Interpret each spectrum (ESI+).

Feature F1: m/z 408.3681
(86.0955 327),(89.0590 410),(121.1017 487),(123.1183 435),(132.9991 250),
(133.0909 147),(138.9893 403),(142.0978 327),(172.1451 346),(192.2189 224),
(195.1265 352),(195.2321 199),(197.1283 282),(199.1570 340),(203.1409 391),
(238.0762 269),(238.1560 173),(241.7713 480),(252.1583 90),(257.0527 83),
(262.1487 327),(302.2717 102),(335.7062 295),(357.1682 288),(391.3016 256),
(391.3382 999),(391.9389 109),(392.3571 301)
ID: Best ion formula, uncertain: C22H50NO5+. It comes off at 7.7 min.

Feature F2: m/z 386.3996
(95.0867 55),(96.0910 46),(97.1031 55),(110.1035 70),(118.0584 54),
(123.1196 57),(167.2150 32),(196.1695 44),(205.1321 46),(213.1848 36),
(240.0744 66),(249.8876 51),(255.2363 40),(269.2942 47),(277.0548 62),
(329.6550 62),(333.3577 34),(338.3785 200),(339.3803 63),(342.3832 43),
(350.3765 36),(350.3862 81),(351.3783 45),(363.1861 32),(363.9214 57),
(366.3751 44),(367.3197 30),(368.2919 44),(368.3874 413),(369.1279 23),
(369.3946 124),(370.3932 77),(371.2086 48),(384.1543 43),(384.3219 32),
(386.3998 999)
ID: The ion is C24H52NO2+. It comes off at 7.7 min.

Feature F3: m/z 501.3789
(95.0891 59),(97.1040 52),(98.1040 44),(109.0997 58),(125.0969 122) <C8H13O+>,
(126.0964 39),(127.0716 41),(127.9695 39),(141.0948 47),(171.1042 123),
(189.1104 256),(189.1348 46),(189.1609 48),(221.0227 48),(227.1275 999) <C12H19O4+>,
(228.1265 131),(229.1377 39),(244.0300 44),(245.1396 276),(246.1435 76),
(313.2757 539),(313.3141 68),(314.2770 79),(316.3150 39),(321.3199 39),
(391.2664 46),(395.2125 51),(417.3369 51) <C27H45O3+>,(439.3343 46),(445.3634 66),
(483.3683 856) <C28H51O6+>,(484.3722 236),(484.4259 48),(485.3725 116),(499.3484 45),
(499.3839 39)
ID: Best ion formula, uncertain: C28H53O7+. It comes off at 8.1 min.

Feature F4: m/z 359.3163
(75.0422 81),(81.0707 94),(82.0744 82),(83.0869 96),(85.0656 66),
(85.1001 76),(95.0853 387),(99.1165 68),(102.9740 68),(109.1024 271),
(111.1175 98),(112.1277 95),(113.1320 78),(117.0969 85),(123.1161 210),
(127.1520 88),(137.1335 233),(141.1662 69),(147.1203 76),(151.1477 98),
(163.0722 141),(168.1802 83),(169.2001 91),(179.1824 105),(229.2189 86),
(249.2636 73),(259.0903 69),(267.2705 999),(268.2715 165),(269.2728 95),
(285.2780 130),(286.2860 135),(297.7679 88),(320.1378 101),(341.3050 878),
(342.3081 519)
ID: Best ion formula, uncertain: C21H43O4+. Another ion of the same compound would help confirm this. It comes off at 8.1 min.

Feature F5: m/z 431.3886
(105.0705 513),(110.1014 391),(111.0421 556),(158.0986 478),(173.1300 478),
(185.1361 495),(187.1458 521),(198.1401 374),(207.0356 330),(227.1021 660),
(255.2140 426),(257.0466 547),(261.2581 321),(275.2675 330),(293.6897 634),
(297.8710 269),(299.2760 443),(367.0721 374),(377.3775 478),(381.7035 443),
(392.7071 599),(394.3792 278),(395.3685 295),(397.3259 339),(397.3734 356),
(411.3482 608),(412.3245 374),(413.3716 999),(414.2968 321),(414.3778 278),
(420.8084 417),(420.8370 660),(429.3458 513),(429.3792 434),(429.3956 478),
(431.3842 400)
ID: Best ion formula, uncertain: C29H51O2+. Some main peaks are unassigned, so the spectrum may be mixed. It comes off at 8.2 min.

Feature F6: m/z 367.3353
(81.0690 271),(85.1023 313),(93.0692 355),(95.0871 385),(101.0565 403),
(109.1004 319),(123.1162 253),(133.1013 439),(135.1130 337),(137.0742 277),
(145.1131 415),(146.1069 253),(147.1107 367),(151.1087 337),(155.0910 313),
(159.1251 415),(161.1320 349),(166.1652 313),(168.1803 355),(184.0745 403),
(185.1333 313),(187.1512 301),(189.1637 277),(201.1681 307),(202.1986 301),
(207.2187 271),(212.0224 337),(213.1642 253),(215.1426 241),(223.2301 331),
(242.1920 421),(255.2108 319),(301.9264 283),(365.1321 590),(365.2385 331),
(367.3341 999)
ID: By mass alone: 161.1320 C12H17+, 135.1130 C5H15N2O2+, 133.1013 C10H13+, 123.1162 C9H15+, 93.0692 C7H9+. It comes off at 8.3 min.

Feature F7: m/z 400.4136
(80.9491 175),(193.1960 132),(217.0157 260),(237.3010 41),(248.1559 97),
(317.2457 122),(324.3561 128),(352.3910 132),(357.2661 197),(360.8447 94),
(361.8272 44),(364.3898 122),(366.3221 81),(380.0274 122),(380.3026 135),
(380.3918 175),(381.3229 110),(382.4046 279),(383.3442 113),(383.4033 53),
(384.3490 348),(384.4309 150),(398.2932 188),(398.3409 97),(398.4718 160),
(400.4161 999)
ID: Best ion formula, uncertain: C25H54NO2+. This scan alone may not settle the call. It comes off at 8.3 min.

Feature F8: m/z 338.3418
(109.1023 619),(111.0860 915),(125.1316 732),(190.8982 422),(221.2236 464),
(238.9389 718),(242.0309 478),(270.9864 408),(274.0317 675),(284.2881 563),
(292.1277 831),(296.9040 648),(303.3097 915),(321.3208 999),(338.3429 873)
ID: The ion is C22H44NO+. This scan alone may not settle the call. It comes off at 8.7 min.

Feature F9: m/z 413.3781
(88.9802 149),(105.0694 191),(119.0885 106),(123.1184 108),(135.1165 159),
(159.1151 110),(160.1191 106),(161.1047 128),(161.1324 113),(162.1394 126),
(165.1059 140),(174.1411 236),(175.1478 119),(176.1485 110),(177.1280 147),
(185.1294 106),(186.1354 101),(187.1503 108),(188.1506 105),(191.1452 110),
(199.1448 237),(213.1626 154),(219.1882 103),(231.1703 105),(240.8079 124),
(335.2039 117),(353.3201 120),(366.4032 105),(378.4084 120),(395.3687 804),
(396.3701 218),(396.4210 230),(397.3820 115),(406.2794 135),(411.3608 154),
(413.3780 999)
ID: The ion is C29H49O+. It comes off at 8.8 min.

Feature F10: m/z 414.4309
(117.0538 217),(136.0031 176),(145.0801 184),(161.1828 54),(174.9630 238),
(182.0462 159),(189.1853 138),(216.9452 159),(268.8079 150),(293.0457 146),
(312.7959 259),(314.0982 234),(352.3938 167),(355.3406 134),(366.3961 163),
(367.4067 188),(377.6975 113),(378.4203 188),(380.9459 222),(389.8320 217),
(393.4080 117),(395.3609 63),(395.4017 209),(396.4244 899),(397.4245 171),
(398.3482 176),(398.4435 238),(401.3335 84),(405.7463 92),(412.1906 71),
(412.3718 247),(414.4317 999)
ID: Best ion formula, uncertain: C26H56NO2+. It comes off at 8.8 min.

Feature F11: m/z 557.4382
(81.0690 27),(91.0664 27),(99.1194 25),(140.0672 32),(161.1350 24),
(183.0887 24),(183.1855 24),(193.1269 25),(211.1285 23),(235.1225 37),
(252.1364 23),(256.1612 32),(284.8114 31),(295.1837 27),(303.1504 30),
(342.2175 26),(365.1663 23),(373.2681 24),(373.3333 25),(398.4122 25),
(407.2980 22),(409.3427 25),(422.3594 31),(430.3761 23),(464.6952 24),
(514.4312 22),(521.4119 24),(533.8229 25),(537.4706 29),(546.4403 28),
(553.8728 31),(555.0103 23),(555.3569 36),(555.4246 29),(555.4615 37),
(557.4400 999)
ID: Best ion formula, uncertain: C30H62NaO7+. Another ion of the same compound would help confirm this. It comes off at 8.9 min.

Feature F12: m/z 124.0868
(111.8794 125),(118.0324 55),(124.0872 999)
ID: Best ion formula, uncertain: C6H10N3+. This scan alone may not settle the call. It comes off at 8.9 min.

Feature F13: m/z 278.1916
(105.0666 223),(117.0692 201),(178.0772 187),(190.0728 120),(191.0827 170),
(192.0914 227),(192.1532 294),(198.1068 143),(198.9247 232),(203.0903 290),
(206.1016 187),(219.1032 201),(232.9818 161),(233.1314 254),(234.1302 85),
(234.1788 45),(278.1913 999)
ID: Best ion formula, uncertain: C20H24N+. This scan alone may not settle the call. It comes off at 9.0 min.

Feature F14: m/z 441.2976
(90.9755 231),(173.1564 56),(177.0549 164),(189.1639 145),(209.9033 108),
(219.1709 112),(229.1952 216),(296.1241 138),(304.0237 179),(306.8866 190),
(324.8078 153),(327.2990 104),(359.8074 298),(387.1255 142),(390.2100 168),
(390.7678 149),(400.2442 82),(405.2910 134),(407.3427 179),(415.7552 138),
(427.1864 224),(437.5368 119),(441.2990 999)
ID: The ion is C26H42NaO4+. Another ion of the same compound would help confirm this. Some main peaks are unassigned, so the spectrum may be mixed. It comes off at 9.0 min.

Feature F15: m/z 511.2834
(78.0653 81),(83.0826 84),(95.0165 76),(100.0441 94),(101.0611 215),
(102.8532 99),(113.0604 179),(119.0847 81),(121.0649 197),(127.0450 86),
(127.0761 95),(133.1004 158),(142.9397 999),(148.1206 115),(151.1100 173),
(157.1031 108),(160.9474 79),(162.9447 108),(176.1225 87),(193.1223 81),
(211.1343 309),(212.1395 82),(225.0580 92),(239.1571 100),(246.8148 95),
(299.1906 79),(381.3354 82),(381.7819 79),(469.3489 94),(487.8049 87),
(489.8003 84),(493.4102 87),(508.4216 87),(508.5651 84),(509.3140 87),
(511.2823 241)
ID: By mass alone: 133.1004 C10H13+, 121.0649 C8H9O+. It comes off at 9.2 min.

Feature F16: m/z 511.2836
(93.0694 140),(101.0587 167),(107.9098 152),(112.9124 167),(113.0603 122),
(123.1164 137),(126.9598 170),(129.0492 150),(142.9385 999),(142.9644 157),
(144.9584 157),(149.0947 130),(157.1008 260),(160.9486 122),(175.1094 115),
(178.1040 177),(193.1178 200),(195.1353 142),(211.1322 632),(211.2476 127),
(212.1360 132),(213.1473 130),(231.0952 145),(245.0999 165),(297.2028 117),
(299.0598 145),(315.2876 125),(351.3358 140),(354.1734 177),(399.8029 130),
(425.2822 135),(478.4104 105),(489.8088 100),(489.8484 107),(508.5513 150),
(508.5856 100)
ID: Losses from the precursor: C3H2O3 to 425.2822. By mass alone: 157.1008 C12H13+, 123.1164 C9H15+, 113.0603 C6H9O2+, 93.0694 C7H9+. It comes off at 9.2 min.

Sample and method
Source: Homo sapiens
Mass spectrometer: maXis
Method: C18 reverse phase, ESI positive, maXis
Clinical group: healthy
Extract: ethanol-water (1:1)
Material: skin swab
Project: Metabolites of psoriasis vs healthy skin Pilot study
MassIVE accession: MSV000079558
